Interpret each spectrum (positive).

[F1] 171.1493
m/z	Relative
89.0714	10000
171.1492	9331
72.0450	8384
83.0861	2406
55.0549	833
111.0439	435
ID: C9H19N2O+; most likely C9H18N2O as [M+H]+. No structure assigned. Estimated probability 0.89. Retention time: 81 s.
Chance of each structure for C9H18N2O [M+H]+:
- 3-Cyclohexyl-1,1-dimethylurea, CN(C)C(=O)NC1CCCCC1, p=0.14
- none of these, p=0.86
Annotated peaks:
- m/z 171.1492 C9H19N2O+ precursor
- m/z 89.0714 C3H9N2O+ loss of C6H10
- m/z 83.0861 C6H11+ loss of C3H8N2O
- m/z 72.0450 C3H6NO+ loss of C6H13N
- m/z 55.0549 C4H7+

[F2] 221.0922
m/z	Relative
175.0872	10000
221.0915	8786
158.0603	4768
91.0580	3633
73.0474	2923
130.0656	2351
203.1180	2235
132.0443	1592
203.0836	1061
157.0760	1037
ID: Tentatively Oxindolylalanine, NC(CC1C(=O)Nc2ccccc21)C(=O)O (C11H12N2O3, [M+H]+). A better scan would help confirm this. Estimated probability 0.59. Retention time: 81 s.
Chance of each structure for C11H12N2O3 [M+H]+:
- Oxindolylalanine, NC(CC1C(=O)Nc2ccccc21)C(=O)O, p=0.59
- O=C(O)C1CC2c3ccccc3NOC2N1, p=0.04
- 2-(3-amino-2-oxo-3,4-dihydro-1H-quinolin-4-yl)acetic acid, NC1C(=O)Nc2ccccc2C1CC(=O)O, p=0.03
- O=C(O)C1CC2(O)c3ccccc3NC2N1, p=0.03
- none of these, p=0.31
Annotated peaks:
- m/z 221.0915 C11H13N2O3+ precursor
- m/z 175.0872 C10H11N2O+ loss of CH2O2
- m/z 158.0603 C10H8NO+ loss of CH5NO2
- m/z 157.0760 C10H9N2+ loss of CH2O2 + H2O
- m/z 132.0443 C8H6NO+ loss of C3H7NO2
- m/z 130.0656 C9H8N+ loss of C2H5NO3

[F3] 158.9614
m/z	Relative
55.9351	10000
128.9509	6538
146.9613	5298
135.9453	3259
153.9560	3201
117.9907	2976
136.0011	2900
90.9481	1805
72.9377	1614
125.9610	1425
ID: Likely inorganic or metal-containing ion. Estimated probability 0.80. Retention time: 76 s.

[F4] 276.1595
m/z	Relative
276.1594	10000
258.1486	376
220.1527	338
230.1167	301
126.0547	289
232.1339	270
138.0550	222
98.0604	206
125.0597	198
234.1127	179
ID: The ion is C16H22NO3+. Estimated probability 0.95. Retention time: 94 s.
Annotated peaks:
- m/z 276.1594 C16H22NO3+ precursor
- m/z 234.1127 C13H16NO3+ loss of C3H6
- m/z 232.1339 C14H18NO2+ loss of C2H4O
- m/z 138.0550 C7H8NO2+
- m/z 126.0547 C6H8NO2+
- m/z 125.0597 C7H9O2+
- m/z 98.0604 C5H8NO+

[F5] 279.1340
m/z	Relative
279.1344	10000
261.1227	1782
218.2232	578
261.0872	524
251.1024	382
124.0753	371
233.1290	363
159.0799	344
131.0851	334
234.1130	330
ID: Tentative composition C14H19N2O4+. A better scan would help confirm this. Retention time: 89 s.

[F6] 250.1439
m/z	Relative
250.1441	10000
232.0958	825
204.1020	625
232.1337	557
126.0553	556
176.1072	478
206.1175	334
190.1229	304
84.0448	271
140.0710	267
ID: The ion is C14H20NO3+. Estimated probability 1.00. Retention time: 75 s.
Annotated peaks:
- m/z 250.1441 C14H20NO3+ precursor
- m/z 232.1337 C14H18NO2+ loss of H2O
- m/z 206.1175 C12H16NO2+ loss of C2H4O
- m/z 204.1020 C12H14NO2+ loss of C2H6O
- m/z 190.1229 C12H16NO+ loss of C2H4O2
- m/z 176.1072 C11H14NO+ loss of C3H6O2
- m/z 140.0710 C7H10NO2+
- m/z 126.0553 C6H8NO2+
- m/z 84.0448 C4H6NO+

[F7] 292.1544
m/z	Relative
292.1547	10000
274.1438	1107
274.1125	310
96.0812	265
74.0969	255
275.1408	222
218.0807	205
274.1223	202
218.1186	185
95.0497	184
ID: C16H22NO4+; most likely C16H21NO4 as [M+H]+. No structure assigned. Estimated probability 0.72. Retention time: 76 s.
Annotated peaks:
- m/z 292.1547 C16H22NO4+ precursor
- m/z 274.1438 C16H20NO3+ loss of H2O
- m/z 218.1186 C13H16NO2+ loss of C3H6O2
- m/z 96.0812 C6H10N+
- m/z 95.0497 C6H7O+
- m/z 74.0969 C4H12N+

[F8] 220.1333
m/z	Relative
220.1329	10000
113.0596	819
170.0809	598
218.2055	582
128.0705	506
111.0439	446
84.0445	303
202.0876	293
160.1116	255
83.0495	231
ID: Tentative composition C13H18NO2+. Estimated probability 0.86. Retention time: 81 s.
Annotated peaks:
- m/z 220.1329 C13H18NO2+ precursor
- m/z 160.1116 C11H14N+ loss of C2H4O2
- m/z 128.0705 C6H10NO2+ loss of C7H8
- m/z 113.0596 C6H9O2+
- m/z 111.0439 C6H7O2+
- m/z 84.0445 C4H6NO+
- m/z 83.0495 C5H7O+

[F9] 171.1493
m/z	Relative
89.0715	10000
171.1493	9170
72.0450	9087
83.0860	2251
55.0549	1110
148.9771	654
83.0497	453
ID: C9H19N2O+; most likely C9H18N2O as [M+H]+. No structure assigned. Estimated probability 0.89. Retention time: 87 s.
Chance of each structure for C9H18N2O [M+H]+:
- 3-Cyclohexyl-1,1-dimethylurea, CN(C)C(=O)NC1CCCCC1, p=0.14
- none of these, p=0.86
Annotated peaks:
- m/z 171.1493 C9H19N2O+ precursor
- m/z 89.0715 C3H9N2O+ loss of C6H10
- m/z 83.0860 C6H11+ loss of C3H8N2O
- m/z 83.0497 C5H7O+ loss of C4H12N2
- m/z 72.0450 C3H6NO+ loss of C6H13N
- m/z 55.0549 C4H7+

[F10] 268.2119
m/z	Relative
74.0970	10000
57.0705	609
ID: Tentative composition C12H30NO5+. This spectrum alone may not be enough to confirm it. Estimated probability 0.63. Retention time: 78 s.
Annotated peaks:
- m/z 57.0705 C4H9+

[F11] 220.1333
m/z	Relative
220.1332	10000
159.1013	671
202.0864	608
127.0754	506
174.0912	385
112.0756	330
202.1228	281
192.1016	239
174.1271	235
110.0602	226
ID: Tentative composition C13H18NO2+. Estimated probability 0.81. Retention time: 91 s.
Annotated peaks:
- m/z 220.1332 C13H18NO2+ precursor
- m/z 202.1228 C13H16NO+ loss of H2O
- m/z 192.1016 C11H14NO2+ loss of C2H4
- m/z 174.0912 C11H12NO+ loss of C2H6O
- m/z 127.0754 C7H11O2+ loss of C6H7N
- m/z 112.0756 C6H10NO+
- m/z 110.0602 C6H8NO+

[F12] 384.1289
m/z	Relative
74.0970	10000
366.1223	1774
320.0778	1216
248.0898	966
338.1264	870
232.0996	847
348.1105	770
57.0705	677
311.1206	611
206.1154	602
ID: Tentative composition C17H22NO9+. A better scan would help confirm this. Estimated probability 0.82. Retention time: 91 s.
Annotated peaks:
- m/z 320.0778 C15H14NO7+ loss of C2H8O2
- m/z 74.0970 C4H12N+
- m/z 57.0705 C4H9+

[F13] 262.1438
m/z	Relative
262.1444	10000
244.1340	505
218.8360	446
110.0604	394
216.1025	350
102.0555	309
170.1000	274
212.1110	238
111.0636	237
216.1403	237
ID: C15H20NO3+; most likely C15H19NO3 as [M+H]+. No structure assigned. Estimated probability 0.72. Retention time: 93 s.
Annotated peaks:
- m/z 262.1444 C15H20NO3+ precursor
- m/z 244.1340 C15H18NO2+ loss of H2O
- m/z 216.1025 C13H14NO2+ loss of C2H6O
- m/z 110.0604 C6H8NO+
- m/z 102.0555 C4H8NO2+

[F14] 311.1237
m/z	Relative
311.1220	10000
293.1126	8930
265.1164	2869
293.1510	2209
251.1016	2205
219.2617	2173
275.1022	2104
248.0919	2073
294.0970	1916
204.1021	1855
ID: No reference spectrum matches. No formula scored well. Precursor loses NH3 to 294.0970. Retention time: 95 s.

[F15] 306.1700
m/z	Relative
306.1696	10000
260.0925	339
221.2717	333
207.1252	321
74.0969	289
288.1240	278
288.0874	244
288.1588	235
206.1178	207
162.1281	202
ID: Tentative composition C17H24NO4+. A better scan would help confirm this. Retention time: 92 s.

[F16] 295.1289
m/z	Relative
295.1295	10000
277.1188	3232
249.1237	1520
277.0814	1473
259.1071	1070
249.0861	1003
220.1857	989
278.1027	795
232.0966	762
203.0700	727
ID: C14H19N2O5+; most likely C14H18N2O5 as [M+H]+. No structure assigned. Estimated probability 0.81. Retention time: 81 s.
Annotated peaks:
- m/z 295.1295 C14H19N2O5+ precursor
- m/z 278.1027 C14H16NO5+ loss of NH3
- m/z 277.1188 C14H17N2O4+ loss of H2O
- m/z 249.1237 C13H17N2O3+ loss of CH2O2
- m/z 232.0966 C13H14NO3+ loss of CH5NO2
- m/z 203.0700 C12H11O3+ loss of C2H8N2O2

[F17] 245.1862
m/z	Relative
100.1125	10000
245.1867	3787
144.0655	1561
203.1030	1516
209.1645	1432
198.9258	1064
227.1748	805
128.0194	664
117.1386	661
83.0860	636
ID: C12H25N2O3+; most likely C12H24N2O3 as [M+H]+. No structure assigned. A better scan would help confirm this. Estimated probability 0.89. Retention time: 74 s.
Chance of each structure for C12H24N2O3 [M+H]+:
- 6-(6-aminohexylamino)-6-oxohexanoic acid, NCCCCCCNC(=O)CCCCC(=O)O (in silico), p=0.17
- none of these, p=0.83
Annotated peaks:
- m/z 245.1867 C12H25N2O3+ precursor
- m/z 144.0655 C6H10NO3+
- m/z 117.1386 C6H17N2+
- m/z 100.1125 C6H14N+
- m/z 83.0860 C6H11+

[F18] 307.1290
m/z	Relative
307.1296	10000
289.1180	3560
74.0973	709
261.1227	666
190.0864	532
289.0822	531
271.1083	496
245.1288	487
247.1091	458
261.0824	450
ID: Tentative composition C15H19N2O5+. Retention time: 78 s.

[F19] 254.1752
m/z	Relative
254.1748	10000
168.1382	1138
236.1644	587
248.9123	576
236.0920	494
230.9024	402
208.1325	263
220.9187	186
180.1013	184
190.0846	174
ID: The ion is C14H24NO3+. Another ion of the same compound would help confirm this. Retention time: 74 s.

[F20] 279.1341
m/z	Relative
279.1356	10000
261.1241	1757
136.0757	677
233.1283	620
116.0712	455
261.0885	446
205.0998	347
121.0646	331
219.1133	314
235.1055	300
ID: Tentative composition C14H19N2O4+. Estimated probability 0.81. Retention time: 80 s.
Annotated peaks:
- m/z 279.1356 C14H19N2O4+ precursor
- m/z 261.1241 C14H17N2O3+ loss of H2O
- m/z 233.1283 C13H17N2O2+ loss of CH2O2
- m/z 219.1133 C12H15N2O2+ loss of C2H4O2
- m/z 136.0757 C8H10NO+
- m/z 121.0646 C8H9O+
- m/z 116.0712 C5H10NO2+

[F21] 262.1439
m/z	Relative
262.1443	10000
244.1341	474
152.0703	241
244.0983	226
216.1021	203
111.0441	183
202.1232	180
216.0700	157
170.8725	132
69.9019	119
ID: C15H20NO3+; most likely C15H19NO3 as [M+H]+. No structure assigned. Estimated probability 0.81. Retention time: 80 s.
Chance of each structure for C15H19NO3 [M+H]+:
- CCN(CC)c1ccc2c(C)c(CO)c(=O)oc2c1, p=0.27
- CC(=O)c1ccc(N2C3CCC2CC(O)C3)cc1O, p=0.05
- none of these, p=0.68
Annotated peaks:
- m/z 262.1443 C15H20NO3+ precursor
- m/z 244.1341 C15H18NO2+ loss of H2O
- m/z 216.1021 C13H14NO2+ loss of C2H6O
- m/z 202.1232 C13H16NO+ loss of C2H4O2
- m/z 152.0703 C8H10NO2+
- m/z 111.0441 C6H7O2+

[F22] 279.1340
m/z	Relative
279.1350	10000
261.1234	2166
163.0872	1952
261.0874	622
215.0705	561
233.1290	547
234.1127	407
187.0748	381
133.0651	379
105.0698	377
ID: C14H19N2O4+; most likely C14H18N2O4 as [M+H]+. No structure assigned. Estimated probability 0.73. Retention time: 94 s.
Annotated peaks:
- m/z 279.1350 C14H19N2O4+ precursor
- m/z 261.1234 C14H17N2O3+ loss of H2O
- m/z 234.1127 C13H16NO3+ loss of CH3NO
- m/z 233.1290 C13H17N2O2+ loss of CH2O2
- m/z 215.0705 C13H11O3+ loss of CH8N2O
- m/z 163.0872 C9H11N2O+
- m/z 133.0651 C9H9O+
- m/z 105.0698 C8H9+

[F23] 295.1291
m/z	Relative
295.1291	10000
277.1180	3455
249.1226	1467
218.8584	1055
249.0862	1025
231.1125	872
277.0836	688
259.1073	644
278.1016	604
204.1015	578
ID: C14H19N2O5+; most likely C14H18N2O5 as [M+H]+. No structure assigned. Retention time: 75 s.

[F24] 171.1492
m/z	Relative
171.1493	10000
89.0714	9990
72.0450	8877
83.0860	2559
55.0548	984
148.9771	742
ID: C9H19N2O+; most likely C9H18N2O as [M+H]+. No structure assigned. Estimated probability 0.89. Retention time: 93 s.
Chance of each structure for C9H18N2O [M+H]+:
- 3-Cyclohexyl-1,1-dimethylurea, CN(C)C(=O)NC1CCCCC1, p=0.14
- none of these, p=0.86
Annotated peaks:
- m/z 171.1493 C9H19N2O+ precursor
- m/z 89.0714 C3H9N2O+ loss of C6H10
- m/z 83.0860 C6H11+ loss of C3H8N2O
- m/z 72.0450 C3H6NO+ loss of C6H13N
- m/z 55.0548 C4H7+

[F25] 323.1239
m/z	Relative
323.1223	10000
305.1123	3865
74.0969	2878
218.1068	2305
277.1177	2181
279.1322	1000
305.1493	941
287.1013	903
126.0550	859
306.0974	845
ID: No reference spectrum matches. No formula scored well. Precursor loses NH3 to 306.0974. Small ions: 126.0550 C6H8NO2+, 74.0969 C4H12N+. Retention time: 77 s.

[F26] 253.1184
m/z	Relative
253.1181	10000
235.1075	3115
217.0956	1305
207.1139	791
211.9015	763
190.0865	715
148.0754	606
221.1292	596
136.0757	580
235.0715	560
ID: The ion is C12H17N2O4+. Retention time: 79 s.

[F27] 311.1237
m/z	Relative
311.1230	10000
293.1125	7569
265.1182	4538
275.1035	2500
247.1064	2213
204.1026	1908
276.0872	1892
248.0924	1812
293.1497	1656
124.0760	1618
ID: C14H19N2O6+; most likely C14H18N2O6 as [M+H]+. No structure assigned. Estimated probability 0.83. Retention time: 89 s.
Annotated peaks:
- m/z 311.1230 C14H19N2O6+ precursor
- m/z 276.0872 C14H14NO5+ loss of H2O + NH3
- m/z 275.1035 C14H15N2O4+ loss of 2 H2O
- m/z 265.1182 C13H17N2O4+ loss of CH2O2
- m/z 248.0924 C13H14NO4+ loss of CH5NO2
- m/z 204.1026 C12H14NO2+
- m/z 124.0760 C7H10NO+

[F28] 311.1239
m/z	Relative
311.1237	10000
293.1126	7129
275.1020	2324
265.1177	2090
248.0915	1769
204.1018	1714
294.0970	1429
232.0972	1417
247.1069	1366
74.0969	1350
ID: The ion is C14H19N2O6+. Retention time: 78 s.

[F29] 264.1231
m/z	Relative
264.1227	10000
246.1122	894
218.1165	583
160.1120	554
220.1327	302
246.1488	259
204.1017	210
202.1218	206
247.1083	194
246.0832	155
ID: The ion is C14H18NO4+. A better scan would help confirm this. Retention time: 76 s.

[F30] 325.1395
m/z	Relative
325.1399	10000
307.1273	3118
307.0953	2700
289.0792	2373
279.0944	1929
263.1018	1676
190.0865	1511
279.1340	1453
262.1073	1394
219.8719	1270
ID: The ion is C15H21N2O6+. A better scan would help confirm this. Retention time: 83 s.

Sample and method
Source given for the study: environmental samples
Mass spectrometer: Q Exactive HF
Preparation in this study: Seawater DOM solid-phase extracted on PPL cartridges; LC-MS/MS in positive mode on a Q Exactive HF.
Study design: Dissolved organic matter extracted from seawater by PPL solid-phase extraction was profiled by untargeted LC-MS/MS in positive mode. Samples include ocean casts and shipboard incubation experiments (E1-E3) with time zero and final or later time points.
Sample: extract: PPL solid-phase extraction; method: LC-MS/MS positive mode, Q Exactive HF; setting: incubation experiment E2; material: seawater dissolved organic matter
Study: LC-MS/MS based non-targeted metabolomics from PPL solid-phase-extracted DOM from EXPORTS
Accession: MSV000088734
